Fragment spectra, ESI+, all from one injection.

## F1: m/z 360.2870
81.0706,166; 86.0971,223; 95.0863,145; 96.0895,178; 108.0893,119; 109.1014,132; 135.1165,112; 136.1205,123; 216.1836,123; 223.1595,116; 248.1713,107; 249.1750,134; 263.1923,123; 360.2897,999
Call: Fragments with one fitting formula: 109.1014 C8H13+, 95.0863 C7H11+, 86.0971 C5H12N+, 81.0706 C6H9+. Often a marker: 86.0971 (leucine or isoleucine immonium); isomers are possible. No formula scored well. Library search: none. RT 5.0 min.

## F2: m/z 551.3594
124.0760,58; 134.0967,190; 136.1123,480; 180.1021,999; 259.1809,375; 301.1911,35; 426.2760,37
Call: Fragments with one fitting formula: 136.1123 C9H14N+, 134.0967 C9H12N+, 124.0760 C7H10NO+. Tentative formulas, best first: C32H47N4O4+ (score 0.11, explains 73%). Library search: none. RT 5.0 min.

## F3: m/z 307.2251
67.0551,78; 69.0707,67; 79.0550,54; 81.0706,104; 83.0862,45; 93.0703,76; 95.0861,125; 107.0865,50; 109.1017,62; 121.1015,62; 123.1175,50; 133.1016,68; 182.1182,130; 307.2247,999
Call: Fragments with one fitting formula: 123.1175 C9H15+, 121.1015 C9H13+, 109.1017 C8H13+, 107.0865 C8H11+, 95.0861 C7H11+, 93.0703 C7H9+, 83.0862 C6H11+, 81.0706 C6H9+, 79.0550 C6H7+, 69.0707 C5H9+, 67.0551 C5H7+. No formula scored well. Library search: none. RT 5.1 min.

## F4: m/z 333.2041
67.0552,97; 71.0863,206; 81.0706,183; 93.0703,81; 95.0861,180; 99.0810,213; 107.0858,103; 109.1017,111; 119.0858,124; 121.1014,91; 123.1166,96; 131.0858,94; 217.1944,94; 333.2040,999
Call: Ion formula probably C18H30NaO4+. The call may need more than this one scan. Confidence 0.61. RT 5.1 min.
Assigned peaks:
67.0552 = C5H7+
71.0863 = C5H11+
81.0706 = C6H9+
93.0703 = C7H9+
95.0861 = C7H11+
99.0810 = C6H11O+
107.0858 = C8H11+
109.1017 = C8H13+
119.0858 = C9H11+
121.1014 = C9H13+
123.1166 = C9H15+
131.0858 = C10H11+
333.2040 = C18H30NaO4+ (precursor)

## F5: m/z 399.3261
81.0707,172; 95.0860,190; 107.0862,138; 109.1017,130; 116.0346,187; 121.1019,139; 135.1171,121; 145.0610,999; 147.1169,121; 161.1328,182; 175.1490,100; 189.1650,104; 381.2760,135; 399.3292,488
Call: Ion formula C27H43O2+; adduct and structure open. Likely class: Steroids and steroid derivatives. Confidence 1.00. RT 5.1 min.
Possible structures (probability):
3beta,7beta-Dihydroxy-5beta-cholestan-26-oic acid, CC(CCCC(C)C1CCC2C3C(O)CC4CC(O)CCC4(C)C3CCC12C)C(=O)O as [M+H-2H2O]+ 0.11
3-hydroxy-5-cholestenoic acid, CC(CCCC(C)C1CCC2C3CC=C4CC(O)CCC4(C)C3CCC12C)C(=O)O as [M+H-H2O]+ 0.10
none of these 0.79
Assigned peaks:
81.0707 = C6H9+
95.0860 = C7H11+
107.0862 = C8H11+
109.1017 = C8H13+
121.1019 = C9H13+
135.1171 = C10H15+
147.1169 = C11H15+
161.1328 = C12H17+
175.1490 = C13H19+
189.1650 = C14H21+
399.3292 = C27H43O2+ (precursor)

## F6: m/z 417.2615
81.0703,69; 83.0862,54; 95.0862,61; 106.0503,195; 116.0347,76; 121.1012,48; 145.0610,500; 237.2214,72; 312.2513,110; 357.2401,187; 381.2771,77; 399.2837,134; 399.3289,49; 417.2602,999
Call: Ion C23H38NaO5+, likely [M+Na]+ of C23H38O5; structure open. RT 5.2 min.

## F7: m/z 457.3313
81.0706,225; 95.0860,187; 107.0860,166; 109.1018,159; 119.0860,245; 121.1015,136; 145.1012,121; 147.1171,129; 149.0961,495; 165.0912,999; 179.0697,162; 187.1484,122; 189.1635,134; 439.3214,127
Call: Ion formula C29H45O4+; adduct and structure open. Likely class: Prenol lipids. This scan alone may not settle the call. Confidence 0.94. RT 5.2 min.
Assigned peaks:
81.0706 = C6H9+
95.0860 = C7H11+
107.0860 = C8H11+
109.1018 = C8H13+
119.0860 = C9H11+
121.1015 = C9H13+
145.1012 = C11H13+
147.1171 = C11H15+
149.0961 = C10H13O+
165.0912 = C10H13O2+
187.1484 = C14H19+
189.1635 = C14H21+
439.3214 = C29H43O3+ (loss of H2O)

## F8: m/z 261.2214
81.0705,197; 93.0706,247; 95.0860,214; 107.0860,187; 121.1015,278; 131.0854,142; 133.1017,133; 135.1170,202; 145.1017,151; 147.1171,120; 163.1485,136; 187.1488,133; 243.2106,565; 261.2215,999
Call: A weak lead: FA 18:3, C18H30O2, [M+H-H2O]+. Confidence 0.53. RT 5.2 min.
Assigned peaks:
81.0705 = C6H9+
93.0706 = C7H9+
95.0860 = C7H11+
107.0860 = C8H11+
121.1015 = C9H13+
131.0854 = C10H11+
133.1017 = C10H13+
135.1170 = C10H15+
145.1017 = C11H13+
147.1171 = C11H15+
163.1485 = C12H19+ (loss of C6H10O)
187.1488 = C14H19+ (loss of C4H10O)
243.2106 = C18H27+ (loss of H2O)
261.2215 = C18H29O+ (precursor)

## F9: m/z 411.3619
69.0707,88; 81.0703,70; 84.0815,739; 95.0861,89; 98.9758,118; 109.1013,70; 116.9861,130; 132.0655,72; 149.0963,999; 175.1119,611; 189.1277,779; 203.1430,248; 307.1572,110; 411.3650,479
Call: Fragments with one fitting formula: 149.0963 C10H13O+, 132.0655 C5H10NO3+, 109.1013 C8H13+, 95.0861 C7H11+, 84.0815 C5H10N+, 81.0703 C6H9+, 69.0707 C5H9+. Often a marker: 84.0815 (lysine or pipecolate immonium); isomers are possible. No formula scored well. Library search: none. RT 5.2 min.

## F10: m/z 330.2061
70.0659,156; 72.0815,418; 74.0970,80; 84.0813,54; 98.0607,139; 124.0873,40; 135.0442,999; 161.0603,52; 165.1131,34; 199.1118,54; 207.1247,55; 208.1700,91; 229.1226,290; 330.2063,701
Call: Tentatively Piperamide-C9:1, O=C(CCCCCCC=Cc1ccc2c(c1)OCO2)N1CCCC1 (C20H27NO3, [M+H]+). Likely class: Benzodioxoles. Confidence 0.65. RT 5.2 min.
Possible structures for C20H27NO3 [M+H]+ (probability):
Piperamide-C9:1, O=C(CCCCCCC=Cc1ccc2c(c1)OCO2)N1CCCC1 0.65
none of these 0.35
Assigned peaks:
70.0659 = C4H8N+
72.0815 = C4H10N+
74.0970 = C4H12N+
84.0813 = C5H10N+
98.0607 = C5H8NO+
135.0442 = C8H7O2+
161.0603 = C10H9O2+
199.1118 = C14H15O+
208.1700 = C13H22NO+
229.1226 = C15H17O2+
330.2063 = C20H28NO3+ (precursor)

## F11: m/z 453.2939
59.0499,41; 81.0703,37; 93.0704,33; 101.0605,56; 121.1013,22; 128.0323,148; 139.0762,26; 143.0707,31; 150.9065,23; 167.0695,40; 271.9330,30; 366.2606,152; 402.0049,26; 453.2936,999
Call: Ion C22H42N2NaO6+, likely [M+Na]+ of C22H42N2O6; structure open. Likely class: Carboxylic acids and derivatives. This scan alone may not settle the call. Confidence 0.93. RT 5.3 min.
Possible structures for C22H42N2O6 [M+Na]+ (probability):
N-3-hydroxy-13-methyl-hexadecanoyl glycyl-serine, CC(C)CCCCCCCCCCCC(O)CC(=O)NCC(=O)NC(CO)C(=O)O 0.30
CCCCCCCCCCCCCCC(O)CC(=O)NCC(=O)NC(CO)C(=O)O (in silico) 0.04
none of these 0.66
Assigned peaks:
59.0499 = C3H7O+
81.0703 = C6H9+
93.0704 = C7H9+
101.0605 = C5H9O2+
121.1013 = C9H13+
128.0323 = C3H7NNaO3+
139.0762 = C8H11O2+
143.0707 = C7H11O3+
453.2936 = C22H42N2NaO6+ (precursor)

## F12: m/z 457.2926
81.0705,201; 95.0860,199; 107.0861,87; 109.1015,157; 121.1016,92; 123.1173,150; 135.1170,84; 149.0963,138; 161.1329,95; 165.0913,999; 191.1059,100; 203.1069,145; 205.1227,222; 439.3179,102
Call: Ion formula probably C26H42NaO5+. Another ion of the same compound would help confirm this. Confidence 0.56. RT 5.3 min.
Assigned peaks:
81.0705 = C6H9+
95.0860 = C7H11+
107.0861 = C8H11+
109.1015 = C8H13+
121.1016 = C9H13+
123.1173 = C9H15+
135.1170 = C10H15+
149.0963 = C10H13O+
161.1329 = C12H17+
165.0913 = C10H13O2+
203.1069 = C13H15O2+
205.1227 = C13H17O2+

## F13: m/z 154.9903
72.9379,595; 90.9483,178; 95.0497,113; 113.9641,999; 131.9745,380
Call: Likely inorganic or metal-containing ion. Confidence 0.80. RT 5.3 min.

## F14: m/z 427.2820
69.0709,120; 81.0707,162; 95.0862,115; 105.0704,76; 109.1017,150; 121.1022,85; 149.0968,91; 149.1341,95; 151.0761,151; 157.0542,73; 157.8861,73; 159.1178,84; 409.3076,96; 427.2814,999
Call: Ion formula probably C25H40NaO4+. Confidence 0.55. RT 5.3 min.
Assigned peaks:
69.0709 = C5H9+
81.0707 = C6H9+
95.0862 = C7H11+
105.0704 = C8H9+
109.1017 = C8H13+
121.1022 = C9H13+
149.0968 = C10H13O+
151.0761 = C9H11O2+
159.1178 = C12H15+
427.2814 = C25H40NaO4+ (precursor)

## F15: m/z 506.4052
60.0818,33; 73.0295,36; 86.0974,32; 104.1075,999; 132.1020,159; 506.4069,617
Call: Fragments with one fitting formula: 132.1020 C6H14NO2+, 104.1075 C5H14NO+. Often a marker: 104.1075 (choline); isomers are possible. Tentative formulas, best first: C27H56NO7+ (score 0.64, explains 55%). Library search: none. RT 5.3 min.

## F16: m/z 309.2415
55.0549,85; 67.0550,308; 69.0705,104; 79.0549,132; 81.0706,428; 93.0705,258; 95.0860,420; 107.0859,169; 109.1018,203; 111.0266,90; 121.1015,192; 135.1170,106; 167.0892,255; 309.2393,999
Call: Fragments with one fitting formula: 135.1170 C10H15+, 121.1015 C9H13+, 109.1018 C8H13+, 107.0859 C8H11+, 95.0860 C7H11+, 93.0705 C7H9+, 81.0706 C6H9+, 79.0549 C6H7+, 69.0705 C5H9+, 67.0550 C5H7+, 55.0549 C4H7+. Tentative formulas, best first: C19H33O3+ (score 0.33, explains 82%). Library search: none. RT 5.3 min.

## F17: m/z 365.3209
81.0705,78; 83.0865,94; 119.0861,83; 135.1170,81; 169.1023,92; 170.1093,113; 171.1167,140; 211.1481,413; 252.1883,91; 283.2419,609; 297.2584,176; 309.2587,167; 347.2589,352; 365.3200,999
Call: Ion formula probably C27H41+. Another ion of the same compound would help confirm this. Confidence 0.79. RT 5.4 min.
Assigned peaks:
81.0705 = C6H9+
83.0865 = C6H11+
119.0861 = C9H11+
135.1170 = C10H15+
169.1023 = C13H13+
170.1093 = C13H14+•
171.1167 = C13H15+
211.1481 = C16H19+
252.1883 = C19H24+•
283.2419 = C21H31+ (loss of C6H10)
297.2584 = C22H33+ (loss of C5H8)
309.2587 = C23H33+ (loss of C4H8)
365.3200 = C27H41+ (precursor)

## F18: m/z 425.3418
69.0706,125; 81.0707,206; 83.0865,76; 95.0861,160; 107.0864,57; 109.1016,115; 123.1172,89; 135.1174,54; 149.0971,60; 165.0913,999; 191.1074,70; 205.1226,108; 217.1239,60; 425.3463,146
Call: Tentatively alpha-Tocotrienol, CC(C)=CCCC(C)=CCCC(C)=CCCC1(C)CCc2c(C)c(O)c(C)c(C)c2O1 (C29H44O2, [M+H]+). Likely class: Prenol lipids. Confidence 0.66. RT 5.4 min.
Possible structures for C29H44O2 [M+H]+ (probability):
alpha-Tocotrienol, CC(C)=CCCC(C)=CCCC(C)=CCCC1(C)CCc2c(C)c(O)c(C)c(C)c2O1 0.66
C=CC(=C(C)CCC=C(C)CCCC(C)C)C1(C)CCc2c(C)c(O)c(C)c(C)c2O1 0.03
none of these 0.31
Assigned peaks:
69.0706 = C5H9+
81.0707 = C6H9+
83.0865 = C6H11+
95.0861 = C7H11+
107.0864 = C8H11+
109.1016 = C8H13+
123.1172 = C9H15+
135.1174 = C10H15+
149.0971 = C10H13O+
165.0913 = C10H13O2+
191.1074 = C12H15O2+
205.1226 = C13H17O2+
217.1239 = C14H17O2+
425.3463 = C29H45O2+ (precursor)

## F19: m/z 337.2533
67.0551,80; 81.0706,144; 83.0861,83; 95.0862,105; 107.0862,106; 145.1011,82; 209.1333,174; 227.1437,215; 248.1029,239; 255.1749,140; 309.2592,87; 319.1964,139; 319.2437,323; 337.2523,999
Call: Ion formula probably C24H33O+. Confidence 0.54. RT 5.4 min.
Assigned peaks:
67.0551 = C5H7+
81.0706 = C6H9+
83.0861 = C6H11+
95.0862 = C7H11+
107.0862 = C8H11+
145.1011 = C11H13+
209.1333 = C16H17+
227.1437 = C16H19O+
255.1749 = C18H23O+ (loss of C6H10)
309.2592 = C23H33+ (loss of CO)
319.2437 = C24H31+ (loss of H2O)
337.2523 = C24H33O+ (precursor)

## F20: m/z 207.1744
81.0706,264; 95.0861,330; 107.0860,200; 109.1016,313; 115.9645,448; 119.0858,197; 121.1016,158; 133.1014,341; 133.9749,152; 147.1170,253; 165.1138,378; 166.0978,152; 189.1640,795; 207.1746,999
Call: Ion C14H23O+, likely [M+H]+ of C14H22O; structure open. Confidence 0.86. RT 5.5 min.
Assigned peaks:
81.0706 = C6H9+
95.0861 = C7H11+
107.0860 = C8H11+
109.1016 = C8H13+ (loss of C6H10O)
119.0858 = C9H11+ (loss of C5H12O)
121.1016 = C9H13+ (loss of C5H10O)
133.1014 = C10H13+ (loss of C4H10O)
147.1170 = C11H15+ (loss of C3H8O)
189.1640 = C14H21+ (loss of H2O)
207.1746 = C14H23O+ (precursor)

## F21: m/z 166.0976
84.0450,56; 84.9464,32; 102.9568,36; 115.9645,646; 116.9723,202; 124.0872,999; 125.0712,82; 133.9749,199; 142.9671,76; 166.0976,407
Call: Ion formula C8H12N3O+; adduct and structure open. This scan alone may not settle the call. RT 5.6 min.

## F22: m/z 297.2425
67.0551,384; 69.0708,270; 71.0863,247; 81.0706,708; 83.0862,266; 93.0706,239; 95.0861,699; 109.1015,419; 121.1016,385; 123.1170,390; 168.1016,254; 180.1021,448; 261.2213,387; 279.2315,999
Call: Ion formula C18H33O3+; adduct and structure open. Confidence 1.00. RT 5.6 min.
Assigned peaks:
67.0551 = C5H7+
69.0708 = C5H9+
71.0863 = C5H11+
81.0706 = C6H9+
83.0862 = C6H11+
93.0706 = C7H9+
95.0861 = C7H11+
109.1015 = C8H13+
121.1016 = C9H13+
123.1170 = C9H15+
261.2213 = C18H29O+ (loss of 2 H2O)

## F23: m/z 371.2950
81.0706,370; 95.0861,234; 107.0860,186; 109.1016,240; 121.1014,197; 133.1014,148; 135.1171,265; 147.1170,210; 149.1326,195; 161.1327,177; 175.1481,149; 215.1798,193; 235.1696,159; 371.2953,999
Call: [M+H-2H2O]+ of C25H42O4; probably Methyl Deoxycholate, COC(=O)CCC(C)C1CCC2C3CCC4CC(O)CCC4(C)C3CC(O)C12C or a near isomer. Likely class: Steroids and steroid derivatives. Confidence 0.84. RT 5.6 min.
Possible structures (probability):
Methyl Deoxycholate, COC(=O)CCC(C)C1CCC2C3CCC4CC(O)CCC4(C)C3CC(O)C12C as [M+H-2H2O]+ 0.48
COC(=O)CCC(C)C1CCC2C3C(O)CC4CC(O)CCC4(C)C3CCC12C as [M+H-2H2O]+ 0.06
COC(=O)CCC(C)C1CCC2C3CCC4C=CCCC4(C)C3CC(O)C12C as [M+H-H2O]+ 0.05
COC(=O)CCC(C)C1CCC2C3CCC4CC(O)CCC4(C)C3C(O)CC12C as [M+H-2H2O]+ 0.05
CC(CCC(=O)O)C1(C)CCC2C3C(O)CC4CC(O)CCC4(C)C3CCC21C as [M+H-2H2O]+ 0.03
none of these 0.33
Assigned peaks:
81.0706 = C6H9+
95.0861 = C7H11+
107.0860 = C8H11+
109.1016 = C8H13+
121.1014 = C9H13+
133.1014 = C10H13+
135.1171 = C10H15+
147.1170 = C11H15+
149.1326 = C11H17+
161.1327 = C12H17+
175.1481 = C13H19+
215.1798 = C16H23+
235.1696 = C15H23O2+
371.2953 = C25H39O2+ (precursor)

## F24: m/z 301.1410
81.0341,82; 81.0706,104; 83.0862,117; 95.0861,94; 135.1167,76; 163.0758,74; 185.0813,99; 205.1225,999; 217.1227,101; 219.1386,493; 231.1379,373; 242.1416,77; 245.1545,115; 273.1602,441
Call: Fragments with one fitting formula: 135.1167 C10H15+, 95.0861 C7H11+, 83.0862 C6H11+, 81.0706 C6H9+, 81.0341 C5H5O+. No formula scored well. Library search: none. RT 5.6 min.

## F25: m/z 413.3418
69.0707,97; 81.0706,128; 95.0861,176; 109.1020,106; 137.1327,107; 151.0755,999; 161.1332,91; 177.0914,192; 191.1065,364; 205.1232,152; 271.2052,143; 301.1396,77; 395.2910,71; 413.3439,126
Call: [M+H]+ of C28H44O2; a weak lead is CC(C)=CCCC(C)CCCC(C)=CCCC1(C)CCc2cc(O)c(C)c(C)c2O1 or something close to it. Likely class: Prenol lipids. Confidence 0.51. RT 5.7 min.
Possible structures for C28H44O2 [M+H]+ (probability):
CC(C)=CCCC(C)CCCC(C)=CCCC1(C)CCc2cc(O)c(C)c(C)c2O1 0.31
CC(=CCCC1(C)CCc2c(C)c(O)cc(C)c2O1)CCC=C(C)CCCC(C)C 0.18
C=CC(C(C)CCC=C(C)CCCC(C)C)C1(C)CCc2c(C)c(O)cc(C)c2O1 0.04
none of these 0.47
Assigned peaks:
69.0707 = C5H9+
81.0706 = C6H9+
95.0861 = C7H11+
109.1020 = C8H13+
137.1327 = C10H17+
151.0755 = C9H11O2+
161.1332 = C12H17+
177.0914 = C11H13O2+
191.1065 = C12H15O2+
205.1232 = C13H17O2+
413.3439 = C28H45O2+ (precursor)

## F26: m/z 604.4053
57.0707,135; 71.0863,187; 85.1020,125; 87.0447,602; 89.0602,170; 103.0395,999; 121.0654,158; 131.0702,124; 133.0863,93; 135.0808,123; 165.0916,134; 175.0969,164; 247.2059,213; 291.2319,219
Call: [M+NH4]+ of C31H54O10; a weak lead is CCCCCCCCCc1ccc(OCCOCCOCCOCCOCCOCCOCCOCC(=O)O)cc1 or something close to it. Likely class: Phenol ethers. Confidence 0.52. RT 5.7 min.
Possible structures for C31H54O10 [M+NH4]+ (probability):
CCCCCCCCCc1ccc(OCCOCCOCCOCCOCCOCCOCCOCC(=O)O)cc1 0.39
CCC(C)CCC(CC)c1ccc(OCCOCCOCCOCCOCCOCCOCCOCC(=O)O)cc1 0.05
CCCCCCC(C)(C)c1ccc(OCCOCCOCCOCCOCCOCCOCCOCC(=O)O)cc1 (in silico) 0.03
none of these 0.53
Assigned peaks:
57.0707 = C4H9+
71.0863 = C5H11+
85.1020 = C6H13+
87.0447 = C4H7O2+
89.0602 = C4H9O2+
103.0395 = C4H7O3+
121.0654 = C8H9O+
131.0702 = C6H11O3+
133.0863 = C6H13O3+
135.0808 = C9H11O+
165.0916 = C10H13O2+
175.0969 = C8H15O4+
247.2059 = C17H27O+
291.2319 = C19H31O2+

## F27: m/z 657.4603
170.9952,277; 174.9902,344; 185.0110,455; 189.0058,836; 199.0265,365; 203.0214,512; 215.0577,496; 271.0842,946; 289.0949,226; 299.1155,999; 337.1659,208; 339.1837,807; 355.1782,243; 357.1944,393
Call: Tentative formulas, best first: C35H66N2O7P+ (score 0.45, explains 93%). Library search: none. RT 5.8 min.

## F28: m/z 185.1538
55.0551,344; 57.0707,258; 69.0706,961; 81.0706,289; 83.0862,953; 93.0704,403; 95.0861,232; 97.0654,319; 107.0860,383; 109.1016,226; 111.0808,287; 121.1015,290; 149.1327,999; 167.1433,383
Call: [M+H]+ of C11H20O2; probably delta-Undecalactone, CCCCCCC1CCCC(=O)O1 or a near isomer. Confidence 0.80. RT 5.8 min.
Possible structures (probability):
delta-Undecalactone, CCCCCCC1CCCC(=O)O1 as [M+H]+ 0.18
11-hydroxyundecanoic acid, O=C(O)CCCCCCCCCCO as [M+H-H2O]+ 0.06
CCCCCCC1(C)CCC(=O)O1 as [M+H]+ 0.04
none of these 0.72
Assigned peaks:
55.0551 = C4H7+
57.0707 = C4H9+
69.0706 = C5H9+
81.0706 = C6H9+
83.0862 = C6H11+
93.0704 = C7H9+ (loss of C4H12O2)
95.0861 = C7H11+ (loss of C4H10O2)
97.0654 = C6H9O+ (loss of C5H12O)
107.0860 = C8H11+ (loss of C3H10O2)
109.1016 = C8H13+ (loss of C3H8O2)
111.0808 = C7H11O+ (loss of C4H10O)
121.1015 = C9H13+ (loss of C2H8O2)
149.1327 = C11H17+ (loss of 2 H2O)
167.1433 = C11H19O+ (loss of H2O)

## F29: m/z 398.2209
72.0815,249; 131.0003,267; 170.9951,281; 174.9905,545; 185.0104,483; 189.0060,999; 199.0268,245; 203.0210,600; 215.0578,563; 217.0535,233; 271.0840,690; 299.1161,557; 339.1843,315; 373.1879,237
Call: Fragments with one fitting formula: 72.0815 C4H10N+. No formula scored well. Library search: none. RT 5.8 min.

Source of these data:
Species: Homo sapiens
Instrument: Q Exactive
Study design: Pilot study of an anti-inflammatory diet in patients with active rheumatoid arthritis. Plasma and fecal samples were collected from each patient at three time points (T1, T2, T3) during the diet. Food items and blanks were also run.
Sample metadata: time: visit T1; extract: methanol-water (1:1); method: C18 reverse phase, ESI positive, Q Exactive; material: feces; clinical group: rheumatoid arthritis; treatment: anti-inflammatory diet
Title: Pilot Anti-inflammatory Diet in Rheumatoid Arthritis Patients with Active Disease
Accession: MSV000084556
